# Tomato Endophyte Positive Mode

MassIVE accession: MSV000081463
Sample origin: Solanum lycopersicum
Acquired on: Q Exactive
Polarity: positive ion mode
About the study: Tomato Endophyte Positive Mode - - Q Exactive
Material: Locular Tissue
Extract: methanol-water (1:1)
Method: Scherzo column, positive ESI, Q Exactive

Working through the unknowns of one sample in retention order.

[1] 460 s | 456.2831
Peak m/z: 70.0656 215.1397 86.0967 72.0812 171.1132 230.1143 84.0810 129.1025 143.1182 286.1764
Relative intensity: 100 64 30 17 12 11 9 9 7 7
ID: [M+H]+ of C21H37N5O6; a weak lead is CC(N)C(=O)NC(C)C(=O)N1CCCC1C(=O)NC(C(=O)NC(C(=O)O)C(C)C)C(C)C or something close to it. Class: Polypeptides.
Peak formulas, by exact mass: 70.0656 C4H8N+; 72.0812 C4H10N+; 84.0810 C5H10N+; 86.0967 C5H12N+; 129.1025 C6H13N2O+; 143.1182 C7H15N2O+; 171.1132 C8H15N2O2+; 215.1397 C10H19N2O3+; 230.1143 C9H16N3O4+; 286.1764 C13H24N3O4+

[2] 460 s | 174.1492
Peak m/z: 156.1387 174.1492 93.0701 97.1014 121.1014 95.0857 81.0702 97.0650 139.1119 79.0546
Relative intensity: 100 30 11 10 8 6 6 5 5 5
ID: [M+H]+ of C9H19NO2; best candidate, uncertain: 9-aminononanoic acid, NCCCCCCCCC(=O)O.
Chance of each structure for C9H19NO2 [M+H]+: 9-aminononanoic acid, NCCCCCCCCC(=O)O, p=66%; something else, p=34%
Peak formulas, by exact mass: 79.0546 C6H7+ (C3H13NO2 lost); 81.0702 C6H9+ (C3H11NO2 lost); 93.0701 C7H9+ (C2H11NO2 lost); 95.0857 C7H11+ (C2H9NO2 lost); 97.0650 C6H9O+ (C3H11NO lost); 97.1014 C7H13+ (C2H7NO2 lost); 121.1014 C9H13+ (2 H2O + NH3 lost); 139.1119 C9H15O+ (H2O + NH3 lost); 156.1387 C9H18NO+ (H2O lost); 174.1492 precursor

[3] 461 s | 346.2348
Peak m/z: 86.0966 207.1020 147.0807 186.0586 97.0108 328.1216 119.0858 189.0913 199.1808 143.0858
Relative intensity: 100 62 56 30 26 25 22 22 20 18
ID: Likely formula C16H31N3O5 ([M+H]+, ion C16H32N3O5+).
Peak formulas, by exact mass: 86.0966 C5H12N+; 119.0858 C9H11+; 143.0858 C11H11+; 147.0807 C10H11O+; 189.0913 C12H13O2+; 199.1808 C11H23N2O+

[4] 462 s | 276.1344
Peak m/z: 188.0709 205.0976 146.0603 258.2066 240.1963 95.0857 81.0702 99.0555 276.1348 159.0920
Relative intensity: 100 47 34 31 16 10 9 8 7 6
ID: [M+H]+ of C14H17N3O3; a weak lead is Alanyl-tryptophan, CC(N)C(=O)NC(Cc1c[nH]c2ccccc12)C(=O)O or something close to it.
Chance of each structure for C14H17N3O3 [M+H]+: Alanyl-tryptophan, CC(N)C(=O)NC(Cc1c[nH]c2ccccc12)C(=O)O, p=63%; CC(N)C(=O)NC(Cc1cc2ccccc2[nH]1)C(=O)O, p=4%; something else, p=33%
Peak formulas, by exact mass: 81.0702 C6H9+; 95.0857 C7H11+; 99.0555 C4H7N2O+; 146.0603 C9H8NO+; 159.0920 C10H11N2+; 188.0709 C11H10NO2+ (C3H8N2O lost); 205.0976 C11H13N2O2+ (C3H5NO lost); 276.1348 precursor

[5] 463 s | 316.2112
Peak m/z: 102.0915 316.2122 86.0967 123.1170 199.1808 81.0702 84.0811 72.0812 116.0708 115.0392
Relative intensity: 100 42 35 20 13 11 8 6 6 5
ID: [M+H]+ of C16H29NO5; a weak lead is COC(=O)CCC(=O)OCCN1C(C)(C)CC(O)CC1(C)C or something close to it. A better scan would help confirm this.
Chance of each structure for C16H29NO5 [M+H]+: COC(=O)CCC(=O)OCCN1C(C)(C)CC(O)CC1(C)C, p=26%; C=C(CC(=O)OC)OOCCN1C(C)(C)CC(O)CC1(C)C, p=5%; COC(=O)CCC(=O)OCCN1C(C)(C)CCC(O)C1(C)C, p=4%; COC(=O)CCC(=O)OC1CC(C)(C)N(CCO)C(C)(C)C1 (in silico), p=3%; something else, p=62%
Peak formulas, by exact mass: 72.0812 C4H10N+; 81.0702 C6H9+; 84.0811 C5H10N+; 86.0967 C5H12N+; 102.0915 C5H12NO+; 115.0392 C5H7O3+; 116.0708 C5H10NO2+; 123.1170 C9H15+; 316.2122 precursor

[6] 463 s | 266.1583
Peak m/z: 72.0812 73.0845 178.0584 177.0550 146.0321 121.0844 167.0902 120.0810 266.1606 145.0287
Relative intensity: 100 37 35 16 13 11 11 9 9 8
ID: [M+H]+ of C14H20N2O3; a weak lead is Valylphenylalanine, CC(C)C(N)C(=O)NC(Cc1ccccc1)C(=O)O or something close to it. Class: Carboxylic acids and derivatives. What was isolated is the M+1 isotope of that ion.

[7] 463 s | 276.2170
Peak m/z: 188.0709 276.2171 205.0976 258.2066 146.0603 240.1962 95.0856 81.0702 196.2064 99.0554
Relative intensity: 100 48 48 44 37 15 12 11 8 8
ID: Likely formula C14H29NO4 ([M+H]+, ion C14H30NO4+).

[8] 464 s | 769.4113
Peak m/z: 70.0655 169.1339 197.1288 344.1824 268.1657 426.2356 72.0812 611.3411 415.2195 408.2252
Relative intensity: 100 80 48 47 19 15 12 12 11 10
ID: Likely formula C34H56N8O12 ([M+H]+, ion C34H57N8O12+).
Peak formulas, by exact mass: 70.0655 C4H8N+; 72.0812 C4H10N+; 169.1339 C9H17N2O+; 197.1288 C10H17N2O2+; 268.1657 C13H22N3O3+

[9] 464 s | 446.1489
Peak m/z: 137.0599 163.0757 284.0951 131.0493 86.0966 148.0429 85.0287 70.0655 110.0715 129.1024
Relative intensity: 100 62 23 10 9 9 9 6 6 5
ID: Mass differences fit C6H10O5 to 284.0951. Fragments with one fitting formula: 110.0715 C5H8N3+, 86.0966 C5H12N+, 85.0287 C4H5O2+, 70.0655 C4H8N+. No formula scored well. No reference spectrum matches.

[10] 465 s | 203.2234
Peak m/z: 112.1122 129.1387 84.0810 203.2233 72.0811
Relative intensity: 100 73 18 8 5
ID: [M+H]+ of C10H26N4: Spermine, NCCCNCCCCNCCCN. Some main peaks are unassigned, so the spectrum may be mixed.

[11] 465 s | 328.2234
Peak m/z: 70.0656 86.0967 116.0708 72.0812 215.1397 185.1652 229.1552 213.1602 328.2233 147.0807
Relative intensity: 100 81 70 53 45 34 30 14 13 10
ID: [M+H]+ of C16H29N3O4; a weak lead is Leu-Val-Pro, CC(C)CC(N)C(=O)NC(C(=O)N1CCCC1C(=O)O)C(C)C or something close to it. Class: Carboxylic acids and derivatives.
Chance of each structure for C16H29N3O4 [M+H]+: Ile-Val-Pro, CCC(C)C(N)C(=O)NC(C(=O)N1CCCC1C(=O)O)C(C)C, p=14%; Leu-Val-Pro, CC(C)CC(N)C(=O)NC(C(=O)N1CCCC1C(=O)O)C(C)C, p=6%; Val-Ile-Pro, CCC(C)C(NC(=O)C(N)C(C)C)C(=O)N1CCCC1C(=O)O, p=6%; something else, p=74%
Peak formulas, by exact mass: 70.0656 C4H8N+; 72.0812 C4H10N+; 86.0967 C5H12N+; 116.0708 C5H10NO2+; 147.0807 C10H11O+; 185.1652 C10H21N2O+; 213.1602 C11H21N2O2+; 215.1397 C10H19N2O3+; 229.1552 C11H21N2O3+ (C5H9NO lost); 328.2233 precursor

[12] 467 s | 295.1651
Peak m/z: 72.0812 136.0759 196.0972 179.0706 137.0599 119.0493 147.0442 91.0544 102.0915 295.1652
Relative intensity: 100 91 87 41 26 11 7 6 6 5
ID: [M+H]+ of C15H22N2O4; a weak lead is COC(=O)C(Cc1ccc(O)cc1)NC(=O)C(N)C(C)C or something close to it. Class: Carboxylic acids and derivatives.
Chance of each structure for C15H22N2O4 [M+H]+: COC(=O)C(Cc1ccc(O)cc1)NC(=O)C(N)C(C)C, p=54%; something else, p=46%
Peak formulas, by exact mass: 72.0812 C4H10N+; 91.0544 C7H7+; 102.0915 C5H12NO+; 119.0493 C8H7O+; 136.0759 C8H10NO+; 137.0599 C8H9O2+; 147.0442 C9H7O2+; 179.0706 C10H11O3+; 196.0972 C10H14NO3+ (C5H9NO lost); 295.1652 precursor

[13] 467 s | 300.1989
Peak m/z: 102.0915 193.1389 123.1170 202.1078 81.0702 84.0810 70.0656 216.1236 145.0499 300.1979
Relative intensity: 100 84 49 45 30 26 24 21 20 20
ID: Fragments with one fitting formula: 123.1170 C9H15+, 102.0915 C5H12NO+, 84.0810 C5H10N+, 81.0702 C6H9+, 70.0656 C4H8N+. Commonly read as 84.0810 (lysine or pipecolate immonium), 70.0656 (proline immonium), though other structures fit. No formula scored well. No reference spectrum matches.

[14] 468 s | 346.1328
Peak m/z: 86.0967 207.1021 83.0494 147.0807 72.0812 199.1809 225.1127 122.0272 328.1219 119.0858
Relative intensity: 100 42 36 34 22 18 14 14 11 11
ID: Likely formula C15H23NO6S ([M+H]+, ion C15H24NO6S+). A better scan would help confirm this.
Peak formulas, by exact mass: 72.0812 C4H10N+; 83.0494 C5H7O+; 86.0967 C5H12N+; 119.0858 C9H11+; 122.0272 C3H8NO2S+; 147.0807 C10H11O+; 207.1021 C12H15O3+; 225.1127 C12H17O4+; 328.1219 C15H22NO5S+ (H2O lost)

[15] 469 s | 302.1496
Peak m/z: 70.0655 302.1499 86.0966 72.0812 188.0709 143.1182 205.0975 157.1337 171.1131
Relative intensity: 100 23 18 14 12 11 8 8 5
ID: Likely prolyltryptophan, O=C(O)C(Cc1c[nH]c2ccccc12)NC(=O)C1CCCN1 or a close isomer (C16H19N3O3, [M+H]+). Class: Carboxylic acids and derivatives.
Chance of each structure for C16H19N3O3 [M+H]+: prolyltryptophan, O=C(O)C(Cc1c[nH]c2ccccc12)NC(=O)C1CCCN1, p=71%; something else, p=29%
Peak formulas, by exact mass: 70.0655 C4H8N+; 72.0812 C4H10N+; 86.0966 C5H12N+; 143.1182 C7H15N2O+; 171.1131 C8H15N2O2+; 188.0709 C11H10NO2+; 205.0975 C11H13N2O2+ (C5H7NO lost); 302.1499 precursor
